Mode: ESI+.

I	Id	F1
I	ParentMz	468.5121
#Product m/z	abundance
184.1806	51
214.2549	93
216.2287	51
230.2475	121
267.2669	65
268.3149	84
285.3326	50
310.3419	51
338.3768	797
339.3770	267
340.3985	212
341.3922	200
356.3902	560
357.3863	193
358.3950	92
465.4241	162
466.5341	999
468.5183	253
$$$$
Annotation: Best ion formula, uncertain: C31H66NO+. Elutes at 604 s.

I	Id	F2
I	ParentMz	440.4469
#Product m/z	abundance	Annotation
156.1732	160
184.2036	218
198.2227	125	C13H28N+
240.2714	139
282.3152	276	C19H40N+ loss of C9H18O2
296.2977	166
298.3038	259
312.3571	175
328.3576	111	C21H46NO+ loss of C7H12O
336.3597	377
337.3709	147
338.3770	194	C23H48N+ loss of C5H10O2
352.3564	999	C23H46NO+ loss of C5H12O
353.3541	196
354.3716	550	C23H48NO+ loss of C5H10O
370.3695	141	C23H48NO2+ loss of C5H10
396.4225	147	C26H54NO+ loss of C2H4O
438.5011	170
$$$$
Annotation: Best ion formula, uncertain: C28H58NO2+. A better scan would help confirm this. (p = 0.82). Elutes at 607 s.

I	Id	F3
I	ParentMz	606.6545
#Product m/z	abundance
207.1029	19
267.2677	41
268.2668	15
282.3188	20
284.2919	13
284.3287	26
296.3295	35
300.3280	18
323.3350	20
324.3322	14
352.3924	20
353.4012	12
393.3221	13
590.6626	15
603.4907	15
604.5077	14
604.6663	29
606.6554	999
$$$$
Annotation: Reads as siloxane background ion. A better scan would help confirm this. (p = 0.93). Elutes at 608 s.

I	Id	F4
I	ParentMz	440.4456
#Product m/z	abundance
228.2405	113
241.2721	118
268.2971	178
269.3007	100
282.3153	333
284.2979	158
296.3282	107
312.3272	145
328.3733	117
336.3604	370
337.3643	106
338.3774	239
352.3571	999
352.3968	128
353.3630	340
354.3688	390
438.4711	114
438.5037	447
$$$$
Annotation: Best ion formula, uncertain: C28H58NO2+. Elutes at 609 s.

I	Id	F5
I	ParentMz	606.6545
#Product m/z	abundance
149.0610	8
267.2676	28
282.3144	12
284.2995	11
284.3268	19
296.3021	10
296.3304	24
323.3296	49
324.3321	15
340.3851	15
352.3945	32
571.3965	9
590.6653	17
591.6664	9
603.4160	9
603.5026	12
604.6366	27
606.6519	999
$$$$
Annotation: Reads as siloxane background ion. A better scan would help confirm this. (p = 0.93). Elutes at 610 s.

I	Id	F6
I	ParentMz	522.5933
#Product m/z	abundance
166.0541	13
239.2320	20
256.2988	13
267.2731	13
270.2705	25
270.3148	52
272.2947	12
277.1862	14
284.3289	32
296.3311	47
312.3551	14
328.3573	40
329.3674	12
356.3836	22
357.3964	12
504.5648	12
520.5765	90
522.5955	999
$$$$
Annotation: Composition C36H76N+; not identified further. A better scan would help confirm this. Elutes at 610 s.

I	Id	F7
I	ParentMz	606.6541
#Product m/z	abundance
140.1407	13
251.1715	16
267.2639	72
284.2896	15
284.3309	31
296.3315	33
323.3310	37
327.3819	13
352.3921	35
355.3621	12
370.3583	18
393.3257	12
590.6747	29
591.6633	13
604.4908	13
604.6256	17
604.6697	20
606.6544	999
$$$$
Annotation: Reads as siloxane background ion. A better scan would help confirm this. (p = 0.93). Elutes at 611 s.

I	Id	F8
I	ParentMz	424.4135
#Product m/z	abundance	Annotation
144.1082	22
172.2053	33
200.2383	21
238.0719	22
284.3253	38
296.3236	21
336.3615	22
338.3198	22
338.3775	999	C23H48N+ loss of C4H6O2
339.3816	253
340.3830	54
353.3569	28
364.3874	35
368.3861	33
382.4056	248	C25H52NO+ loss of C2H2O
383.4099	47
422.4625	33
424.4132	83	precursor
$$$$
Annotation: Best ion formula, uncertain: C27H54NO2+. A better scan would help confirm this. (p = 0.70). Elutes at 618 s.

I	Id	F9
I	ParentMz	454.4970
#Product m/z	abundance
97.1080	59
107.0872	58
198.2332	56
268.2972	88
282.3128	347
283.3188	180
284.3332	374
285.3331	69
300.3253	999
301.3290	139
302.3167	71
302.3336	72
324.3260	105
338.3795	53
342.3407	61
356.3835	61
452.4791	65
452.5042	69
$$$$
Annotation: Best ion formula, uncertain: C30H64NO+. A better scan would help confirm this. Elutes at 618 s.

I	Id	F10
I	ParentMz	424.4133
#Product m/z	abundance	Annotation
101.0565	45
172.2042	25
200.2330	36
256.2944	36
282.2981	21
284.3300	57	C19H42N+ loss of C8H12O2
298.3088	136
299.3207	26
338.3781	999	C23H48N+ loss of C4H6O2
339.3816	189
340.3863	33
364.3933	46	C25H50N+ loss of C2H4O2
368.3875	32
380.3932	33
382.4037	199	C25H52NO+ loss of C2H2O
383.4069	69
422.4101	25
422.4763	62
$$$$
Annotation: Best ion formula, uncertain: C27H54NO2+. A better scan would help confirm this. (p = 0.70). Elutes at 619 s.

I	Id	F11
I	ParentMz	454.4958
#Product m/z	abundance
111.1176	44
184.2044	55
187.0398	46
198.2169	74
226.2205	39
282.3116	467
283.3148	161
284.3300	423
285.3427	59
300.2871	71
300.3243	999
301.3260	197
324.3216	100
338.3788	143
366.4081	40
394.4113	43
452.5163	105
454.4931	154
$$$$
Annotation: Best ion formula, uncertain: C30H64NO+. A better scan would help confirm this. Elutes at 619 s.

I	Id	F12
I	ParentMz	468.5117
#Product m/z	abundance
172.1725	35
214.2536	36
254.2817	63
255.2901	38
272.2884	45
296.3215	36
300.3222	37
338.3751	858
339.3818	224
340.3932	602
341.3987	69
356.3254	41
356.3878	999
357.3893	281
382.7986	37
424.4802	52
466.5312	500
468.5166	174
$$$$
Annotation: Best ion formula, uncertain: C31H66NO+. Elutes at 620 s.

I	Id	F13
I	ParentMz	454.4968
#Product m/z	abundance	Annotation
226.2510	35
282.3133	462
283.3139	151
284.3301	449	C19H42N+ loss of C11H22O
285.3386	177
300.2895	35
300.3268	999	C19H42NO+ loss of C11H22
301.3173	70
308.3395	94
310.3440	55
324.3222	38
326.3504	39
338.3373	43
339.3940	41
384.9485	37
410.4450	41
452.5161	49
454.4925	179
$$$$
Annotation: Best ion formula, uncertain: C30H64NO+. A better scan would help confirm this. (p = 0.76). Elutes at 621 s.

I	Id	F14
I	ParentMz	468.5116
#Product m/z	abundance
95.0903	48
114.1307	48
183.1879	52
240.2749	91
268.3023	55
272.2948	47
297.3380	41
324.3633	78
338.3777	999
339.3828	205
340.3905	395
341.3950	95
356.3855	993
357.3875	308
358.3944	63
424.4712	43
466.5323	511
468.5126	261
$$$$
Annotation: Best ion formula, uncertain: C31H66NO+. Elutes at 622 s.

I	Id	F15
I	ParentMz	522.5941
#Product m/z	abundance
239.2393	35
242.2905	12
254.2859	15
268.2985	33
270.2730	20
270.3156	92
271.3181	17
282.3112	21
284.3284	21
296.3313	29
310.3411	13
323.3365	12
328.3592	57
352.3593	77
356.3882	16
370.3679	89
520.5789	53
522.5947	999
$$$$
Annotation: Best ion formula, uncertain: C36H76N+. A better scan would help confirm this. Elutes at 622 s.

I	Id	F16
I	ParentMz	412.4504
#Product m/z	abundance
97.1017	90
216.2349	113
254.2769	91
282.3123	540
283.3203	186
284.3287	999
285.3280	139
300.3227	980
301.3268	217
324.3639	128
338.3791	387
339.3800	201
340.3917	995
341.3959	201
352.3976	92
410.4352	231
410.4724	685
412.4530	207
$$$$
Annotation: Best ion formula, uncertain: C27H58NO+. A better scan would help confirm this. Elutes at 625 s.

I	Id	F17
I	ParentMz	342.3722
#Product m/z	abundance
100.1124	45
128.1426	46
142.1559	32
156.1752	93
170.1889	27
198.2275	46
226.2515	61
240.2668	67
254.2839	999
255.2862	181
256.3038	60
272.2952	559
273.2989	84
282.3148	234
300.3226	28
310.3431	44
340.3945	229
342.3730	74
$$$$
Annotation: Formula candidates: C22H48NO+, score 0.75. If right, neutral C22H47NO, [M+H]+. Assuming C22H48NO+: main product ions: 282.3148 C19H40N+, 272.2952 C17H38NO+, 254.2839 C17H36N+, 156.1752 C10H22N+, 128.1426 C8H18N+, 100.1124 C6H14N+. Elutes at 626 s.

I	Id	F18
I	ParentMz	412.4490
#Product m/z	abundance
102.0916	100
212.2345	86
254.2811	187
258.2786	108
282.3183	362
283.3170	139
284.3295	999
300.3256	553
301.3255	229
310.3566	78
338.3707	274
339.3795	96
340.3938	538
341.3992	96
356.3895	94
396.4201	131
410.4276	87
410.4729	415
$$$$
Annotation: Best ion formula, uncertain: C27H58NO+. A better scan would help confirm this. Elutes at 626 s.

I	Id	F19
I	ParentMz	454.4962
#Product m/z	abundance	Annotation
123.1267	23
156.1761	37
170.1890	28
198.2179	26
212.2362	38
268.2927	25
269.3041	32
282.3159	741	C19H40N+ loss of C11H24O
283.3218	119
284.3310	329	C19H42N+ loss of C11H22O
285.3308	61
300.3257	999	C19H42NO+ loss of C11H22
301.3306	164
328.3576	25
353.3546	31
354.3636	26
452.5150	53
454.4984	76	precursor
$$$$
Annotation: Best ion formula, uncertain: C30H64NO+. A better scan would help confirm this. (p = 0.76). Elutes at 628 s.

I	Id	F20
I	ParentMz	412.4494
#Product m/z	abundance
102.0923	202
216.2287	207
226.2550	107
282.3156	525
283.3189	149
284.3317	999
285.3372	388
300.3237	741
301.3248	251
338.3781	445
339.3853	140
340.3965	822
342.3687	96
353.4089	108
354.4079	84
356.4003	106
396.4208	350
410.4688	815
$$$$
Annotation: Best ion formula, uncertain: C27H58NO+. A better scan would help confirm this. Elutes at 628 s.

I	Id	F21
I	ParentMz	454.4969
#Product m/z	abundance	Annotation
111.1179	23
114.1275	44	C7H16N+
184.2086	30
198.2201	36
212.2408	38
268.2971	58
282.2809	38
282.3146	614	C19H40N+ loss of C11H24O
283.3201	157
284.3282	393
285.3338	88
300.3255	999	C19H42NO+ loss of C11H22
301.3307	155
302.3309	56
328.3532	21
356.3973	23
452.5179	161
454.4931	179
$$$$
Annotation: Best ion formula, uncertain: C30H64NO+. A better scan would help confirm this. (p = 0.76). Elutes at 629 s.

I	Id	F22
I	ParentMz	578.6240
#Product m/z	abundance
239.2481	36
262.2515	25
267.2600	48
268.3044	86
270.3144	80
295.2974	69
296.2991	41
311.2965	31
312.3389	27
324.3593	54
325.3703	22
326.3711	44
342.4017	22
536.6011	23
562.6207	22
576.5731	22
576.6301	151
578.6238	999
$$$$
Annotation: Best ion formula, uncertain: C39H80NO+. A better scan would help confirm this. Elutes at 629 s.

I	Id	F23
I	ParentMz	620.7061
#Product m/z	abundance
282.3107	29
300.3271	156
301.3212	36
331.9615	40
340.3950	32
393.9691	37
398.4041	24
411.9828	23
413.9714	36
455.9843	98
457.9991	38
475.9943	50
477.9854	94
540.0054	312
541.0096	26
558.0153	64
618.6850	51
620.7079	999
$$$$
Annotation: Reads as inorganic or metal-containing ion. A better scan would help confirm this. (p = 0.78). Elutes at 630 s.

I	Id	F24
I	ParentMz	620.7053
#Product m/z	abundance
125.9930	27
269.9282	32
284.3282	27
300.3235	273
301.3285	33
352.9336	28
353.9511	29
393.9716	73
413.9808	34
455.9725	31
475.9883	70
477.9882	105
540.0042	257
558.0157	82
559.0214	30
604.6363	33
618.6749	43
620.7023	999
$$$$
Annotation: Reads as inorganic or metal-containing ion. A better scan would help confirm this. (p = 0.78). Elutes at 631 s.

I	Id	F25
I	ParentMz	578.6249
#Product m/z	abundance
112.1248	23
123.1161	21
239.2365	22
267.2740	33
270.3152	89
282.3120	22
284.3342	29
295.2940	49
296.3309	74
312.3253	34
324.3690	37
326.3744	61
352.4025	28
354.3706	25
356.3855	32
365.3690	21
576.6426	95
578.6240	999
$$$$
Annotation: Best ion formula, uncertain: C39H80NO+. A better scan would help confirm this. Elutes at 633 s.

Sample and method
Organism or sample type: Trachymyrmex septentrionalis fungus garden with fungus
Instrument: maXis
Strain: JKS1884
Extract: dichloromethane-methanol 2:1
Method: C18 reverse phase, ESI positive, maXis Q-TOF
Material: fungus garden
Title: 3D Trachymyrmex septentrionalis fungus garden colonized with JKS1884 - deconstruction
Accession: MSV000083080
